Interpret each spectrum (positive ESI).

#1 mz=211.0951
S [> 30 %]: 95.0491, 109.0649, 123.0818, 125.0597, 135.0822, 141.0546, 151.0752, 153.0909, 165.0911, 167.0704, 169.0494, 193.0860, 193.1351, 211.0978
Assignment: Ion formula probably C11H15O4+. It comes off at 84 s.
Peak assignments: 95.0491 = C6H7O+ (C5H8O3 lost); 109.0649 = C7H9O+ (C4H6O3 lost); 125.0597 = C7H9O2+ (C4H6O2 lost); 141.0546 = C7H9O3+ (C4H6O lost); 151.0752 = C9H11O2+ (C2H4O2 lost); 153.0909 = C9H13O2+ (C2H2O2 lost); 165.0911 = C10H13O2+ (CH2O2 lost); 167.0704 = C9H11O3+ (C2H4O lost); 169.0494 = C8H9O4+ (C3H6 lost); 193.0860 = C11H13O3+ (H2O lost); 211.0978 = C11H15O4+ precursor

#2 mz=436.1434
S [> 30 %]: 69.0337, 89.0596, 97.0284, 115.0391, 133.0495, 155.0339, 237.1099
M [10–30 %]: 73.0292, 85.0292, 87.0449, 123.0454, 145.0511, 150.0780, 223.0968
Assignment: C17H26NO12+; most likely C17H22O12 as [M+NH4]+. No structure assigned. A better scan would help confirm this. It comes off at 84 s.
Peak assignments: 69.0337 = C4H5O+; 73.0292 = C3H5O2+; 85.0292 = C4H5O2+; 87.0449 = C4H7O2+; 89.0596 = C4H9O2+; 97.0284 = C5H5O2+; 115.0391 = C5H7O3+; 133.0495 = C5H9O4+; 155.0339 = C7H7O4+; 223.0968 = C12H15O4+

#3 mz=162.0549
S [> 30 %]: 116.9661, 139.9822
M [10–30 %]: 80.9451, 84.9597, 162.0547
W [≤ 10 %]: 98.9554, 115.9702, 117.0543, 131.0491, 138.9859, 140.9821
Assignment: Likely magnesium adduct ion: MgC3H12N3OS+. It comes off at 82 s.

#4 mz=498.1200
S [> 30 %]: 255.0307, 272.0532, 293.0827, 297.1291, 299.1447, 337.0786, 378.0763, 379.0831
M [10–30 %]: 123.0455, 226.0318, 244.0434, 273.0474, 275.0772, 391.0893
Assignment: Tentative formulas, best first: C25H24NO8S+, score 0.09. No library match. It comes off at 84 s.

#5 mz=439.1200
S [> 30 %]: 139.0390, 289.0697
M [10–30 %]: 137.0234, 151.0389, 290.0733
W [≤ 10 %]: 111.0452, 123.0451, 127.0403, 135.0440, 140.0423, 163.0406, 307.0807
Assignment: No confident formula. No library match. It comes off at 88 s.

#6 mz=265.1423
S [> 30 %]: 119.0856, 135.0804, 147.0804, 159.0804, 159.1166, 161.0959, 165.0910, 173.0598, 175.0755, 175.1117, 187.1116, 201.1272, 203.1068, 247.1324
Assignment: Precursor loses H2O to 247.1324, CH2O2 + H2O to 201.1272, C6H10O4 to 119.0856. Tentative formulas, best first: C15H21O4+, score 0.89. Assuming C15H21O4+: main product ions: 247.1324 C15H19O3+, 203.1068 C13H15O2+, 201.1272 C14H17O+, 187.1116 C13H15O+, 175.1117 C12H15O+, 175.0755 C11H11O2+, 165.0910 C10H13O2+, 161.0959 C11H13O+, 159.1166 C12H15+, 159.0804 C11H11O+, 147.0804 C10H11O+, 135.0804 C9H11O+, 119.0856 C9H11+. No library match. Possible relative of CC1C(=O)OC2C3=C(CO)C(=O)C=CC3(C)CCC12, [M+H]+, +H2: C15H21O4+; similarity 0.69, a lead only. It comes off at 78 s.

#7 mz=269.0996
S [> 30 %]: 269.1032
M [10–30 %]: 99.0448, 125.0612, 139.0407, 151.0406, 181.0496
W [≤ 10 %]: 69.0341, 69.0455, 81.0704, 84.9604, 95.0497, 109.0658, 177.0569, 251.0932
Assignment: By mass alone: 109.0658 C7H9O+, 99.0448 C5H7O2+, 81.0704 C6H9+, 69.0455 C3H5N2+, 69.0341 C4H5O+. No confident formula. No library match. It comes off at 80 s.

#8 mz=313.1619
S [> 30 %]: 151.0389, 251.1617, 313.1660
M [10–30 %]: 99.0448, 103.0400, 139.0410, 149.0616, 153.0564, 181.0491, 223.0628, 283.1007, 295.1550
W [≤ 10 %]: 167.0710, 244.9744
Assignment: By mass alone: 99.0448 C5H7O2+. No confident formula. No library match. It comes off at 85 s.

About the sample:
Organism: Homo sapiens
Mass spectrometer: Q Exactive
Preparation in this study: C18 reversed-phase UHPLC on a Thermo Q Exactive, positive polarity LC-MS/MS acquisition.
Material: feces
Method: C18 RP-UHPLC, positive mode, Q Exactive
Title: ONR HumanStudy
